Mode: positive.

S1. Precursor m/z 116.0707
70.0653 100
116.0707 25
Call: Ion C5H10NO2+, likely [M+H]+ of C5H9NO2; structure open. Likely class: Carboxylic acids and derivatives. This scan alone may not settle the call. (p = 0.73). Retention 567 s. Energy setting: 30.
Peak formulas, by exact mass: 116.0707 = C5H10NO2+ precursor; 70.0653 = C4H8N+ (CH2O2 lost)
Chance of each structure for C5H9NO2 [M+H]+: Proline, O=C(O)C1CCCN1 (0.32); Allylglycine, C=CCC(N)C(=O)O (0.05); something else (0.63)

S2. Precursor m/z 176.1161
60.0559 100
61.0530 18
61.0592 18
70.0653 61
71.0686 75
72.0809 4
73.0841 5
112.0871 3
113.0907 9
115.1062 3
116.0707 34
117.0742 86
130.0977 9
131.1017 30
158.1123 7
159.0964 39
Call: Low-mass fragments fit 130.0977 C5H12N3O+, 116.0707 C5H10NO2+, 70.0653 C4H8N+. Possible markers: 70.0653 (proline immonium). No formula scored well. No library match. The spectrum may be mixed. Retention 563 s. Energy setting: 30.

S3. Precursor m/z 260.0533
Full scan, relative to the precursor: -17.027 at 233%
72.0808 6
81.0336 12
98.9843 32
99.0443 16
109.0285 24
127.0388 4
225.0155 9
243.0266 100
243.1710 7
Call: Ion C6H15NO8P+, likely [M+NH4]+ of C6H11O8P; structure open. (p = 0.90). Retention 568 s. Energy setting: 30.
Peak formulas, by exact mass: 243.0266 = C6H12O8P+ (NH3 lost); 225.0155 = C6H10O7P+ (H2O + NH3 lost); 109.0285 = C6H5O2+; 99.0443 = C5H7O2+; 98.9843 = H4O4P+; 81.0336 = C5H5O+
Chance of each structure for C6H11O8P [M+NH4]+: Inositol cyclic phosphate, O=P1(O)OC2C(O)C(O)C(O)C(O)C2O1 (0.24); something else (0.76)

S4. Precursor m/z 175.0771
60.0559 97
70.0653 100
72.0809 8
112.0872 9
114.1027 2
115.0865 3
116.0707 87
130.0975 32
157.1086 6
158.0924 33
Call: Low-mass fragments fit 130.0975 C5H12N3O+, 112.0872 C5H10N3+. No formula scored well. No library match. The spectrum may be mixed. Retention 567 s. Energy setting: 30.

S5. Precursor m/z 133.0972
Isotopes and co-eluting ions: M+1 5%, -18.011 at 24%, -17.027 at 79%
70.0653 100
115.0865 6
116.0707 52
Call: [M+H]+ of C5H12N2O2, probably Ornithine, NCCCC(N)C(=O)O. Likely class: Carboxylic acids and derivatives. (p = 0.83). Retention 571 s. Energy setting: 30.
Peak formulas, by exact mass: 116.0707 = C5H10NO2+ (NH3 lost); 115.0865 = C5H11N2O+ (H2O lost); 70.0653 = C4H8N+ (CH5NO2 lost)
Chance of each structure for C5H12N2O2 [M+H]+: Ornithine, NCCCC(N)C(=O)O (0.83); something else (0.17)

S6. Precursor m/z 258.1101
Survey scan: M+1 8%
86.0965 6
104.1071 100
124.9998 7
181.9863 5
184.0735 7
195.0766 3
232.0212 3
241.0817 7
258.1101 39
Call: Formula candidates: C8H21NO6P+ (score 0.75, explains 61%); C13H17NNaO3+ (score 0.12, explains 61%). Top candidate: [M+H]+ of C8H20NO6P. Under C8H21NO6P+: fragment formulas: 184.0735 C5H15NO4P+, 124.9998 C2H6O4P+, 104.1071 C5H14NO+, 86.0965 C5H12N+. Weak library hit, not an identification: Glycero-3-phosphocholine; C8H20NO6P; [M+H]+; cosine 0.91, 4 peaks. Retention 563 s. Energy setting: 30.

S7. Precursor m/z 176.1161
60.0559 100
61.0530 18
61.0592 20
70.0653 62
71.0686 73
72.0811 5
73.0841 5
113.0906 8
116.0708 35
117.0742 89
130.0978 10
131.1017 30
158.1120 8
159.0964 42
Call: Low-mass fragments fit 130.0978 C5H12N3O+, 116.0708 C5H10NO2+, 70.0653 C4H8N+. Possible markers: 70.0653 (proline immonium). No formula scored well. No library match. The spectrum may be mixed. Retention 570 s. Energy setting: 30.

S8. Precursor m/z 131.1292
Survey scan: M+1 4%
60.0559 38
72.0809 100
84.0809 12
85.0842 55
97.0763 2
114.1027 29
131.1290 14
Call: [M+H]+ of C5H14N4, probably Agmatine, N=C(N)NCCCCN. Likely class: Organonitrogen compounds. (p = 0.87). Retention 570 s. Energy setting: 30.
Peak formulas, by exact mass: 131.1290 = C5H15N4+ precursor; 114.1027 = C5H12N3+ (NH3 lost); 72.0809 = C4H10N+ (CH5N3 lost)
Chance of each structure for C5H14N4 [M+H]+: Agmatine, N=C(N)NCCCCN (0.87); something else (0.13)

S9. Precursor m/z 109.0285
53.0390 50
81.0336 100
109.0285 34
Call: Ion C6H5O2+, likely [M+H]+ of C6H4O2; structure open. (p = 0.75). Retention 569 s. Energy setting: 30.
Peak formulas, by exact mass: 109.0285 = C6H5O2+ precursor; 81.0336 = C5H5O+ (CO lost); 53.0390 = C4H5+ (C2O2 lost)
Chance of each structure for C6H4O2 [M+H]+: 1,4-benzoquinone, O=C1C=CC(=O)C=C1 (0.11); 1,2-Benzoquinone, O=C1C=CC=CC1=O (0.03); something else (0.86)

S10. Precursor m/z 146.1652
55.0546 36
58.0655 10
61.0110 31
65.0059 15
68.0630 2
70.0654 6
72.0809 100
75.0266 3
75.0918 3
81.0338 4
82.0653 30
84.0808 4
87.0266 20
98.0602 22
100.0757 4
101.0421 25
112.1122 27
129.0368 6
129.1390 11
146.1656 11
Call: Likely spermidine, NCCCCNCCCN or a close isomer (C7H19N3, [M+H]+). The spectrum may be mixed. Retention 564 s. Energy setting: 30.

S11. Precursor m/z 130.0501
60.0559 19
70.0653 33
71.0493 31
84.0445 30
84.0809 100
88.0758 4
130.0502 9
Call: The ion is C5H8NO3+. The spectrum may be mixed. Retention 568 s. Energy setting: 30.

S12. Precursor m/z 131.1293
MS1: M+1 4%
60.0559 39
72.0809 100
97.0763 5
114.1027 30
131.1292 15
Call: [M+H]+ of C5H14N4; best candidate, uncertain: Agmatine, N=C(N)NCCCCN. Likely class: Organonitrogen compounds. (p = 0.58). Retention 563 s. Energy setting: 30.
Peak formulas, by exact mass: 131.1292 = C5H15N4+ precursor; 114.1027 = C5H12N3+ (NH3 lost); 72.0809 = C4H10N+ (CH5N3 lost)
Chance of each structure for C5H14N4 [M+H]+: Agmatine, N=C(N)NCCCCN (0.58); something else (0.42)

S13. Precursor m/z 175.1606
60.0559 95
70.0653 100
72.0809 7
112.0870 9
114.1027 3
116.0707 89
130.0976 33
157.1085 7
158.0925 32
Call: No formula scored well. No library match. The spectrum may be mixed. Retention 568 s. Energy setting: 30.

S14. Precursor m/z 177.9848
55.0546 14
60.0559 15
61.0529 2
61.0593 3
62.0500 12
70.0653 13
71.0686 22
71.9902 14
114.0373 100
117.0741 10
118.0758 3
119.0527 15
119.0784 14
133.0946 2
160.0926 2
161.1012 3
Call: No formula scored well. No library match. The spectrum may be mixed. Retention 568 s. Energy setting: 30.

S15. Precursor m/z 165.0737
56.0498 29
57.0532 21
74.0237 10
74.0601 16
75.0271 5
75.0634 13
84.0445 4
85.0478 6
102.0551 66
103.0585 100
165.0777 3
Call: Low-mass fragments fit 74.0601 C3H8NO+, 56.0498 C3H6N+. No formula scored well. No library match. The spectrum may be mixed. Retention 562 s. Energy setting: 30.

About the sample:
Species: Arabidopsis thaliana
Instrument: Thermo Q Exactive HF hybrid Orbitrap
Method: HILIC amide, positive mode
Material: plant tissue
Data set: Arabidopsis Nit1 knockout metabolomics
